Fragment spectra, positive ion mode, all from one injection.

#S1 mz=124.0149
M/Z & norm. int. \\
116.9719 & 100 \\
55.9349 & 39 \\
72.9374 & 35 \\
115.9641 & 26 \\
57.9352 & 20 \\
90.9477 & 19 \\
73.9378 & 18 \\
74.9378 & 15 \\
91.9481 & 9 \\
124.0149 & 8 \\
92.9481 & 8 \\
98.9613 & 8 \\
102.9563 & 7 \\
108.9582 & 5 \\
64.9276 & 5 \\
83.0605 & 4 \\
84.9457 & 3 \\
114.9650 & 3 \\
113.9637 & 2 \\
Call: Likely inorganic or metal-containing ion. (p = 0.80). Eluted at 12.0 min.

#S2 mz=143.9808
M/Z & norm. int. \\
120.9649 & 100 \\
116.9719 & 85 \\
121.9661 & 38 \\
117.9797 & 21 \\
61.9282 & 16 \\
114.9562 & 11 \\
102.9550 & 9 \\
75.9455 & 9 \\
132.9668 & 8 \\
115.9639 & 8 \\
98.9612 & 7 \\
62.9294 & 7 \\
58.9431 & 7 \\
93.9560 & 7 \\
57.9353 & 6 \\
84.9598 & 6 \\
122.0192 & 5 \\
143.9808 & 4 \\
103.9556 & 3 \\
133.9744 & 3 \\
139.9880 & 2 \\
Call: Likely inorganic or metal-containing ion. (p = 0.80). Eluted at 12.0 min.

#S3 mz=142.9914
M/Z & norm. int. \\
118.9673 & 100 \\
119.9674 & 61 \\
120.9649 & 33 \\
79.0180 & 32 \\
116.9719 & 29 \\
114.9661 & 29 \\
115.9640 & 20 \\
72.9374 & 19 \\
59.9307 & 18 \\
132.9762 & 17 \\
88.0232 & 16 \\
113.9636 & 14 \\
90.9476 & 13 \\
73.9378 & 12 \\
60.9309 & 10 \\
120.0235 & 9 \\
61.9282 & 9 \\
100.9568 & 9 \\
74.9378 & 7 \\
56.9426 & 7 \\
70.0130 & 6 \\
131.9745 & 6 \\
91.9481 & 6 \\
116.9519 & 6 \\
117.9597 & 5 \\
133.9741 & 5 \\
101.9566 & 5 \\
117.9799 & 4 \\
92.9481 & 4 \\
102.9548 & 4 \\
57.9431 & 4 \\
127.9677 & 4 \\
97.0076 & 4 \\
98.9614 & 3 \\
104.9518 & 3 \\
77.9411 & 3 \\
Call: Likely inorganic or metal-containing ion. (p = 0.80). Eluted at 12.0 min.

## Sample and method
Acquired on: Q Exactive
Study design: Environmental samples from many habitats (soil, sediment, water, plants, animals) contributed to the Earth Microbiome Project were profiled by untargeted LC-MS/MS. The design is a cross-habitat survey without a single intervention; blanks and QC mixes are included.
Sample metadata: run type: blank; method: C18 reversed-phase, positive mode, Q Exactive DDA
Project: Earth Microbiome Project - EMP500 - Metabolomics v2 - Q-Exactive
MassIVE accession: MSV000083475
